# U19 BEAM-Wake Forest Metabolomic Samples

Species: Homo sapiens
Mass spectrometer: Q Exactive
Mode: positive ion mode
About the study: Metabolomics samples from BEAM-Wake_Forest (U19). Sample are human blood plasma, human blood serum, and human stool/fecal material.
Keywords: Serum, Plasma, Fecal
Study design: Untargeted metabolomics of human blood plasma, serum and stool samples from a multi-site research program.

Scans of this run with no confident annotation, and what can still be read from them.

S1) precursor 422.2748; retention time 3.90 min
MZ 55.0547, intensity 19, annotation C4H7+; MZ 81.0700, intensity 16, annotation C6H9+; MZ 83.0856, intensity 24, annotation C6H11+
MZ 95.0855, intensity 17, annotation C7H11+; MZ 97.1012, intensity 71, annotation C7H13+; MZ 107.0857, intensity 33, annotation C8H11+
MZ 125.0964, intensity 96, annotation C8H13O+; MZ 127.0504, intensity 14; MZ 143.1070, intensity 15, annotation C8H15O2+
MZ 171.1018, intensity 24, annotation C9H15O3+; MZ 189.1125, intensity 66, annotation C9H17O4+; MZ 217.1434, intensity 52, annotation C11H21O4+
MZ 227.1279, intensity 50, annotation C12H19O4+; MZ 245.1384, intensity 47, annotation C12H21O5+; MZ 277.2163, intensity 18, annotation C18H29O2+
MZ 369.2264, intensity 20; MZ 387.2378, intensity 100, annotation C20H35O7+; MZ 388.2409, intensity 24
Annotation: Best ion formula, uncertain: C20H40NO8+.

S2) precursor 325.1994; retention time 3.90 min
MZ 81.0700, intensity 25, annotation C6H9+; MZ 88.0758, intensity 86; MZ 93.0699, intensity 29, annotation C7H9+
MZ 95.0856, intensity 30, annotation C7H11+; MZ 97.0648, intensity 37, annotation C6H9O+; MZ 99.0441, intensity 39, annotation C5H7O2+
MZ 107.0857, intensity 25, annotation C8H11+; MZ 109.0649, intensity 23, annotation C7H9O+; MZ 109.1013, intensity 26, annotation C8H13+
MZ 123.0264, intensity 83; MZ 123.0806, intensity 29, annotation C8H11O+; MZ 125.0963, intensity 27, annotation C8H13O+
MZ 149.0597, intensity 39, annotation C9H9O2+; MZ 166.1228, intensity 45; MZ 267.0678, intensity 25
MZ 285.0781, intensity 41; MZ 303.0887, intensity 56; MZ 325.1982, intensity 100, annotation precursor
Annotation: Best ion formula, uncertain: C16H30NaO5+. This ion alone may not settle the call.

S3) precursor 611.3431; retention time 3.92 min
MZ 55.0547, intensity 3; MZ 108.0809, intensity 15, annotation C7H10N+; MZ 126.0916, intensity 5, annotation C7H12NO+
MZ 136.1126, intensity 5, annotation C9H14N+; MZ 150.0915, intensity 32, annotation C9H12NO+; MZ 166.0864, intensity 6, annotation C9H12NO2+
MZ 168.1021, intensity 100, annotation C9H14NO2+; MZ 169.1052, intensity 9; MZ 180.1021, intensity 98, annotation C10H14NO2+
MZ 181.1053, intensity 8; MZ 194.0816, intensity 5, annotation C10H12NO3+; MZ 233.1649, intensity 4
MZ 275.1753, intensity 17, annotation C16H23N2O2+; MZ 276.1795, intensity 4; MZ 287.1394, intensity 3
MZ 293.1859, intensity 55, annotation C16H25N2O3+; MZ 294.1894, intensity 8; MZ 305.1856, intensity 5, annotation C17H25N2O3+
Annotation: Best ion formula, uncertain: C33H47N4O7+. Likely class: Tetrapyrroles and derivatives.

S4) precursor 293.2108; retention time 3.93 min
MZ 81.0700, intensity 59, annotation C6H9+; MZ 93.0699, intensity 56, annotation C7H9+; MZ 95.0855, intensity 75, annotation C7H11+
MZ 99.0441, intensity 97, annotation C5H7O2+; MZ 107.0856, intensity 81, annotation C8H11+; MZ 109.1013, intensity 64, annotation C8H13+
MZ 119.0857, intensity 50, annotation C9H11+; MZ 121.1014, intensity 47, annotation C9H13+; MZ 123.0806, intensity 64, annotation C8H11O+
MZ 125.0963, intensity 48, annotation C8H13O+; MZ 133.1015, intensity 45, annotation C10H13+; MZ 135.1170, intensity 46, annotation C10H15+
MZ 149.0963, intensity 56, annotation C10H13O+; MZ 151.1119, intensity 57, annotation C10H15O+; MZ 168.1020, intensity 100
MZ 275.2010, intensity 45, annotation C18H27O2+; MZ 277.2162, intensity 48; MZ 293.2103, intensity 45, annotation precursor
Annotation: Composition C18H29O3+; not identified further. Likely class: Fatty Acyls.

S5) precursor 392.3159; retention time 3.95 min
MZ 81.0700, intensity 25, annotation C6H9+; MZ 95.0855, intensity 27, annotation C7H11+; MZ 107.0856, intensity 20, annotation C8H11+
MZ 109.1013, intensity 23, annotation C8H13+; MZ 121.1014, intensity 17, annotation C9H13+; MZ 133.1014, intensity 15, annotation C10H13+
MZ 135.1170, intensity 21, annotation C10H15+; MZ 147.1170, intensity 20, annotation C11H15+; MZ 149.0234, intensity 38, annotation C8H5O3+
MZ 149.1327, intensity 17, annotation C11H17+; MZ 161.1324, intensity 18, annotation C12H17+; MZ 163.1480, intensity 13, annotation C12H19+
MZ 215.1795, intensity 14, annotation C16H23+; MZ 357.2789, intensity 78, annotation C24H37O2+; MZ 358.2821, intensity 18
MZ 374.3053, intensity 100, annotation C24H40NO2+; MZ 375.3087, intensity 32; MZ 392.3161, intensity 31, annotation precursor
Annotation: Tentatively CC(CCC(=O)O)C1CCC2C3C(O)CC4CC(N)CCC4(C)C3CCC12C or a related isomer (C24H41NO3, [M+H]+). Likely class: Steroids and steroid derivatives.
Candidates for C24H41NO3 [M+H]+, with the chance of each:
CC(CCC(=O)O)C1CCC2C3C(O)CC4CC(N)CCC4(C)C3CCC12C: 12%
CC(CCC(=O)O)C1CCC2C3CCC4CC(N)CCC4(C)C3CC(O)C12C: 8%
none of these: 80%

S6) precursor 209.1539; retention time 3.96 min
MZ 71.0494, intensity 10, annotation C4H7O+; MZ 85.0648, intensity 6, annotation C5H9O+; MZ 87.0441, intensity 6, annotation C4H7O2+
MZ 93.0699, intensity 9, annotation C7H9+; MZ 95.0856, intensity 7, annotation C7H11+; MZ 99.0441, intensity 19, annotation C5H7O2+
MZ 105.0336, intensity 56, annotation C7H5O+; MZ 107.0856, intensity 10, annotation C8H11+; MZ 109.1013, intensity 6, annotation C8H13+
MZ 119.0857, intensity 6, annotation C9H11+; MZ 123.0806, intensity 21, annotation C8H11O+; MZ 133.1015, intensity 16, annotation C10H13+
MZ 135.0807, intensity 6, annotation C9H11O+; MZ 135.1171, intensity 9, annotation C10H15+; MZ 149.0599, intensity 100
MZ 151.1118, intensity 16, annotation C10H15O+; MZ 153.0911, intensity 7, annotation C9H13O2+; MZ 209.1539, intensity 6, annotation precursor
Annotation: Ion C13H21O2+, likely [M+H]+ of C13H20O2; structure open.
Candidates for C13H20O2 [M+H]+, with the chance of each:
CC(=O)C=CC12OC1(C)CCCC2(C)C: 13%
CC1=CC(=O)CC(C)(C)C1C=CC(C)O: 6%
none of these: 81%

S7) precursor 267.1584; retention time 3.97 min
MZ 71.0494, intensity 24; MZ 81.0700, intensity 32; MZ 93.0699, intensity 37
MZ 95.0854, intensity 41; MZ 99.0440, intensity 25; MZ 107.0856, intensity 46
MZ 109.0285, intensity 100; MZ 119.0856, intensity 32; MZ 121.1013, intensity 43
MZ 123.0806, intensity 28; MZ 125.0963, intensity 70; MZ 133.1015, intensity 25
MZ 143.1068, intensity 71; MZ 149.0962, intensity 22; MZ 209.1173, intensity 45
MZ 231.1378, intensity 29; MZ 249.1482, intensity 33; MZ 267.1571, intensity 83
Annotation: Neutral losses: H2O to 249.1482, 2 H2O to 231.1378, C6H10O4 to 121.1013. Candidate ion formulas, none certain: C15H23O4+ (score 0.83, explains 96%). Under C15H23O4+: fragments: 249.1482 C15H21O3+, 231.1378 C15H19O2+, 209.1173 C12H17O3+, 149.0962 C10H13O+, 143.1068 C8H15O2+, 133.1015 C10H13+, 125.0963 C8H13O+, 123.0806 C8H11O+, 121.1013 C9H13+, 119.0856 C9H11+, 109.0285 C6H5O2+, 107.0856 C8H11+, 99.0440 C5H7O2+, 95.0854 C7H11+, 93.0699 C7H9+, 81.0700 C6H9+, 71.0494 C4H7O+.

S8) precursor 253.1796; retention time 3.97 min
MZ 69.0702, intensity 7, annotation C5H9+; MZ 81.0700, intensity 14, annotation C6H9+; MZ 87.0441, intensity 15, annotation C4H7O2+
MZ 93.0700, intensity 9, annotation C7H9+; MZ 95.0855, intensity 18, annotation C7H11+; MZ 97.0648, intensity 10, annotation C6H9O+
MZ 105.0336, intensity 66, annotation C7H5O+; MZ 107.0855, intensity 16, annotation C8H11+; MZ 109.1014, intensity 10, annotation C8H13+
MZ 115.0755, intensity 11, annotation C6H11O2+; MZ 119.0856, intensity 7, annotation C9H11+; MZ 121.1013, intensity 10, annotation C9H13+
MZ 133.1014, intensity 10, annotation C10H13+; MZ 135.0807, intensity 9, annotation C9H11O+; MZ 137.1328, intensity 9, annotation C10H17+
MZ 147.1170, intensity 7, annotation C11H15+; MZ 163.0753, intensity 100; MZ 164.0790, intensity 7
Annotation: Ion C15H25O3+, likely [M+H]+ of C15H24O3; structure open.

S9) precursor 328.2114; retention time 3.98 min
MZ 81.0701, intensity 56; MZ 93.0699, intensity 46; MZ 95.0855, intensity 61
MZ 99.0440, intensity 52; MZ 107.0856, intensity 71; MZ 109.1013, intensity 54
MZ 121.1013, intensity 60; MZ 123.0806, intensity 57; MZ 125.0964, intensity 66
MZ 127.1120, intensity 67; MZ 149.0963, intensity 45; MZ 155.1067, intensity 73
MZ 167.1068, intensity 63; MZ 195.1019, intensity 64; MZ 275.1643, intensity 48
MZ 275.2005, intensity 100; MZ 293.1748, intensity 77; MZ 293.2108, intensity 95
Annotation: Neutral losses: H2O + NH3 to 293.1748. Fragments with one fitting formula: 155.1067 C9H15O2+, 149.0963 C10H13O+, 127.1120 C8H15O+, 125.0964 C8H13O+, 123.0806 C8H11O+, 121.1013 C9H13+, 109.1013 C8H13+, 107.0856 C8H11+, 99.0440 C5H7O2+, 95.0855 C7H11+, 93.0699 C7H9+, 81.0701 C6H9+.

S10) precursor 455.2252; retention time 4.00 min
MZ 83.0856, intensity 3, annotation C6H11+; MZ 95.0491, intensity 2, annotation C6H7O+; MZ 97.1013, intensity 5, annotation C7H13+
MZ 107.0856, intensity 4, annotation C8H11+; MZ 109.1013, intensity 3, annotation C8H13+; MZ 121.1013, intensity 2, annotation C9H13+
MZ 125.0964, intensity 12, annotation C8H13O+; MZ 127.0755, intensity 2, annotation C7H11O2+; MZ 147.1169, intensity 2, annotation C11H15+
MZ 153.0913, intensity 3, annotation C9H13O2+; MZ 171.1017, intensity 4, annotation C9H15O3+; MZ 189.1126, intensity 8, annotation C9H17O4+
MZ 211.0944, intensity 30, annotation C9H16NaO4+; MZ 212.0979, intensity 3; MZ 245.1382, intensity 6, annotation C12H21O5+
MZ 267.1204, intensity 22, annotation C12H20NaO5+; MZ 268.1236, intensity 3; MZ 455.2252, intensity 100, annotation precursor
Annotation: Best ion formula, uncertain: C21H36NaO9+.

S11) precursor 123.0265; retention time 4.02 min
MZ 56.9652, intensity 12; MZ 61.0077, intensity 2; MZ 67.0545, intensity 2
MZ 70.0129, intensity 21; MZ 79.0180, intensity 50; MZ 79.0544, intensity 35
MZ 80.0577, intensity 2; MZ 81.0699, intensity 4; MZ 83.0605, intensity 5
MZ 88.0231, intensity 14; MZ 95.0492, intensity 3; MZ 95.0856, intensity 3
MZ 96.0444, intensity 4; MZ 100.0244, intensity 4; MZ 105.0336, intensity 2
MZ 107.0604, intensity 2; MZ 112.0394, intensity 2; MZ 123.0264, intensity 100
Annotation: Unknown.

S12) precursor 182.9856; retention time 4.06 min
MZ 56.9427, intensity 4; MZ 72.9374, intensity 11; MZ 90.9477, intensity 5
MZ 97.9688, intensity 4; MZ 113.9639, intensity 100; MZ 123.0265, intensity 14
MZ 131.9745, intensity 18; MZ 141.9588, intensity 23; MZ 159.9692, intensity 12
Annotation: Likely inorganic or metal-containing ion.

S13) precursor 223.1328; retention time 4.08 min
MZ 93.0700, intensity 5, annotation C7H9+; MZ 95.0855, intensity 5, annotation C7H11+; MZ 99.0441, intensity 9, annotation C5H7O2+
MZ 113.9639, intensity 31; MZ 121.1012, intensity 5, annotation C9H13+; MZ 125.0963, intensity 5, annotation C8H13O+
MZ 131.9745, intensity 5; MZ 134.0966, intensity 7; MZ 137.0964, intensity 20, annotation C9H13O+
MZ 141.9589, intensity 31; MZ 143.1068, intensity 5, annotation C8H15O2+; MZ 155.9748, intensity 8
MZ 159.9691, intensity 14; MZ 165.0911, intensity 100, annotation C10H13O2+; MZ 166.0944, intensity 10
MZ 200.9727, intensity 8; MZ 206.1180, intensity 6; MZ 223.1329, intensity 22, annotation precursor
Annotation: Ion C13H19O3+, likely [M+H]+ of C13H18O3; structure open. This scan alone may not settle the call.

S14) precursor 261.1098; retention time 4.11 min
MZ 81.0700, intensity 4, annotation C6H9+; MZ 99.0440, intensity 7, annotation C5H7O2+; MZ 99.0804, intensity 3, annotation C6H11O+
MZ 101.0598, intensity 3, annotation C5H9O2+; MZ 105.0700, intensity 3, annotation C8H9+; MZ 107.0856, intensity 4, annotation C8H11+
MZ 109.1013, intensity 5, annotation C8H13+; MZ 123.0805, intensity 4, annotation C8H11O+; MZ 125.0964, intensity 3, annotation C8H13O+
MZ 135.0805, intensity 3, annotation C9H11O+; MZ 135.1169, intensity 3, annotation C10H15+; MZ 164.9300, intensity 3
MZ 169.0860, intensity 3, annotation C9H13O3+; MZ 189.0549, intensity 20; MZ 243.1015, intensity 3
MZ 244.1190, intensity 3; MZ 244.1319, intensity 3; MZ 261.1098, intensity 100, annotation precursor
Annotation: Ion C13H18NaO4+, likely [M+Na]+ of C13H18O4; structure open. Likely class: Benzene and substituted derivatives. This ion alone may not settle the call.

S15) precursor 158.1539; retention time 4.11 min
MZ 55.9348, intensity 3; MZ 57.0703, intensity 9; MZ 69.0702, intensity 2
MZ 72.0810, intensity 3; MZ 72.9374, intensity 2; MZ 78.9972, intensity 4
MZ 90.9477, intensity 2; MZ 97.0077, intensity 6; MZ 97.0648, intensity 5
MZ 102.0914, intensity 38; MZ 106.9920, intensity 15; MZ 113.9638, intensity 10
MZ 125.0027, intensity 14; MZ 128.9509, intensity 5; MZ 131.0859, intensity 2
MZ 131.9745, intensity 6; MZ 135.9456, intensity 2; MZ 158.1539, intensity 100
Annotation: Composition C9H20NO+; not identified further.

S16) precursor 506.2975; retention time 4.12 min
MZ 95.0855, intensity 7, annotation C7H11+; MZ 97.1012, intensity 13, annotation C7H13+; MZ 107.0857, intensity 12, annotation C8H11+
MZ 109.1013, intensity 9, annotation C8H13+; MZ 111.0441, intensity 10, annotation C6H7O2+; MZ 125.0963, intensity 23, annotation C8H13O+
MZ 163.1119, intensity 15, annotation C11H15O+; MZ 181.1224, intensity 19, annotation C11H17O2+; MZ 189.1125, intensity 11, annotation C9H17O4+
MZ 191.1069, intensity 23, annotation C12H15O2+; MZ 209.1178, intensity 10, annotation C12H17O3+; MZ 227.1277, intensity 100, annotation C12H19O4+
MZ 228.1310, intensity 16; MZ 245.1384, intensity 28, annotation C12H21O5+; MZ 283.1539, intensity 33, annotation C15H23O5+
MZ 301.1648, intensity 11, annotation C15H25O6+; MZ 453.2484, intensity 15, annotation C24H37O8+; MZ 471.2568, intensity 18
Annotation: Ion C24H44NO10+, likely [M+NH4]+ of C24H40O10; structure open.

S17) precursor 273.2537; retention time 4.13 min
MZ 67.0545, intensity 8, annotation C5H7+; MZ 69.0702, intensity 10, annotation C5H9+; MZ 81.0700, intensity 16, annotation C6H9+
MZ 83.0856, intensity 20, annotation C6H11+; MZ 95.0855, intensity 35, annotation C7H11+; MZ 97.0650, intensity 8, annotation C6H9O+
MZ 97.1013, intensity 13, annotation C7H13+; MZ 109.1013, intensity 32, annotation C8H13+; MZ 119.0859, intensity 13, annotation C9H11+
MZ 123.0804, intensity 8, annotation C8H11O+; MZ 133.1014, intensity 11, annotation C10H13+; MZ 147.1172, intensity 10, annotation C11H15+
MZ 175.1484, intensity 53; MZ 176.1516, intensity 10; MZ 193.1591, intensity 36
MZ 211.1695, intensity 21; MZ 228.1958, intensity 100, annotation C13H26NO2+; MZ 229.1992, intensity 15
Annotation: Best ion formula, uncertain: C15H33N2O2+. This spectrum alone may not be enough to confirm it.

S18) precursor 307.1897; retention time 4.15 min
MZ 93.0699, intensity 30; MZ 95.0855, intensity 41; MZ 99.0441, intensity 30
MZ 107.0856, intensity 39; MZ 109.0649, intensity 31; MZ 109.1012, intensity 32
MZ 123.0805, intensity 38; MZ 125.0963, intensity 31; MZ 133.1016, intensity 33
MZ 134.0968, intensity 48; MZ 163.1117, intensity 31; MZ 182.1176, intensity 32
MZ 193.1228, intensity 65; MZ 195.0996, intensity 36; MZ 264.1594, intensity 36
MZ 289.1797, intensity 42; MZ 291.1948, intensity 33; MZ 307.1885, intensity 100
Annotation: Neutral losses: H2O to 289.1797. Fragments with one fitting formula: 163.1117 C11H15O+, 134.0968 C9H12N+, 133.1016 C10H13+, 125.0963 C8H13O+, 123.0805 C8H11O+, 109.1012 C8H13+, 109.0649 C7H9O+, 107.0856 C8H11+, 99.0441 C5H7O2+, 95.0855 C7H11+, 93.0699 C7H9+.

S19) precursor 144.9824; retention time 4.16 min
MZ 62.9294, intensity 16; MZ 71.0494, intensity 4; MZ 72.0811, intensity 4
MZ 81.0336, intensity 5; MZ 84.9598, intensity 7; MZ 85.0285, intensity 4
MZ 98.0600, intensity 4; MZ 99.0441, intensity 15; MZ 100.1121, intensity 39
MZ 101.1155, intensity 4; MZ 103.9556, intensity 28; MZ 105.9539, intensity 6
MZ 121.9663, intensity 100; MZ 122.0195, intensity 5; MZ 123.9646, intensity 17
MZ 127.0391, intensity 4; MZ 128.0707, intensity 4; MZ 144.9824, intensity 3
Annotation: Likely inorganic or metal-containing ion. This scan alone may not settle the call.

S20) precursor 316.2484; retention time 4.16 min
MZ 81.0700, intensity 54, annotation C6H9+; MZ 83.0857, intensity 26, annotation C6H11+; MZ 93.0699, intensity 60, annotation C7H9+
MZ 95.0855, intensity 58, annotation C7H11+; MZ 99.0440, intensity 23, annotation C5H7O2+; MZ 107.0855, intensity 22, annotation C8H11+
MZ 109.1014, intensity 38, annotation C8H13+; MZ 111.0806, intensity 38, annotation C7H11O+; MZ 121.1013, intensity 27, annotation C9H13+
MZ 125.0964, intensity 25, annotation C8H13O+; MZ 135.1171, intensity 31, annotation C10H15+; MZ 141.0914, intensity 21, annotation C8H13O2+
MZ 175.0969, intensity 28, annotation C8H15O4+; MZ 201.1641, intensity 56, annotation C15H21+; MZ 219.1745, intensity 53, annotation C15H23O+
MZ 237.1850, intensity 100, annotation C15H25O2+; MZ 265.1796, intensity 46; MZ 283.1899, intensity 51
Annotation: Ion C17H34NO4+, likely [M+NH4]+ of C17H30O4; structure open.

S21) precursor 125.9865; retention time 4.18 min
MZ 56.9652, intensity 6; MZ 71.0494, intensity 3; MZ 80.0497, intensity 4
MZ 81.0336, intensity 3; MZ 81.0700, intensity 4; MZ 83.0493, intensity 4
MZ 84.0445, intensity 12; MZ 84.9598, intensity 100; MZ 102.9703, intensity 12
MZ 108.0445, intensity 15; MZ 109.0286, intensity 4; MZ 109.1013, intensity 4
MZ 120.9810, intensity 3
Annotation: Likely calcium adduct ion: CaC3H4NO2+.

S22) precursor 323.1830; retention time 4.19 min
MZ 85.0648, intensity 9, annotation C5H9O+; MZ 93.0699, intensity 8, annotation C7H9+; MZ 95.0855, intensity 11, annotation C7H11+
MZ 97.0648, intensity 9, annotation C6H9O+; MZ 99.0441, intensity 16, annotation C5H7O2+; MZ 107.0857, intensity 13, annotation C8H11+
MZ 109.0649, intensity 9, annotation C7H9O+; MZ 109.1013, intensity 10, annotation C8H13+; MZ 135.0806, intensity 8, annotation C9H11O+
MZ 137.0964, intensity 9, annotation C9H13O+; MZ 139.1122, intensity 14, annotation C9H15O+; MZ 149.0598, intensity 26, annotation C9H9O2+
MZ 149.0963, intensity 9, annotation C10H13O+; MZ 157.0859, intensity 10, annotation C8H13O3+; MZ 164.1071, intensity 8
MZ 279.0935, intensity 11; MZ 287.1643, intensity 10; MZ 323.1829, intensity 100, annotation precursor
Annotation: Best ion formula, uncertain: C16H28NaO5+. This ion alone may not settle the call.

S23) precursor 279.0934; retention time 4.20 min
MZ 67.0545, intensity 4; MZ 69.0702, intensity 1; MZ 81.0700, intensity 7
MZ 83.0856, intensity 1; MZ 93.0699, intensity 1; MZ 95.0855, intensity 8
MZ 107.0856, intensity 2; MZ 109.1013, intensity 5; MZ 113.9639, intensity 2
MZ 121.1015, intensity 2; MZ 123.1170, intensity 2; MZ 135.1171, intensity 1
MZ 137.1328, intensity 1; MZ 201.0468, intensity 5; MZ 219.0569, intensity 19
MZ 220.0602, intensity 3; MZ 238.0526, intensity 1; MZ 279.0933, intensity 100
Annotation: Composition C18H16OP+; not identified further.

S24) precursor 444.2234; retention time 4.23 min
MZ 59.0496, intensity 9, annotation C3H7O+; MZ 81.0700, intensity 7, annotation C6H9+; MZ 89.0597, intensity 12, annotation C4H9O2+
MZ 93.0700, intensity 8, annotation C7H9+; MZ 95.0856, intensity 7, annotation C7H11+; MZ 99.0441, intensity 13, annotation C5H7O2+
MZ 105.0336, intensity 28, annotation C7H5O+; MZ 107.0856, intensity 9, annotation C8H11+; MZ 109.1014, intensity 7, annotation C8H13+
MZ 145.0498, intensity 8, annotation C6H9O4+; MZ 149.0599, intensity 57, annotation C9H9O2+; MZ 150.0633, intensity 8
MZ 159.0654, intensity 11, annotation C7H11O4+; MZ 163.0753, intensity 100, annotation C10H11O2+; MZ 164.0787, intensity 16
MZ 193.0866, intensity 8, annotation C11H13O3+; MZ 202.0839, intensity 9; MZ 247.1179, intensity 9, annotation C11H19O6+
Annotation: Ion C21H34NO9+, likely [M+NH4]+ of C21H30O9; structure open. Likely class: Benzene and substituted derivatives.

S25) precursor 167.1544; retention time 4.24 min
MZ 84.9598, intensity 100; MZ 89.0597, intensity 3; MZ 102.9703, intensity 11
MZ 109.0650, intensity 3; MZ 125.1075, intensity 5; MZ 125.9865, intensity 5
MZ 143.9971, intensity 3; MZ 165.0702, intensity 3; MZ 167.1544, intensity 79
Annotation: Best ion formula, uncertain: C10H19N2+. This spectrum alone may not be enough to confirm it. Much of the strong signal is not assigned to this ion.
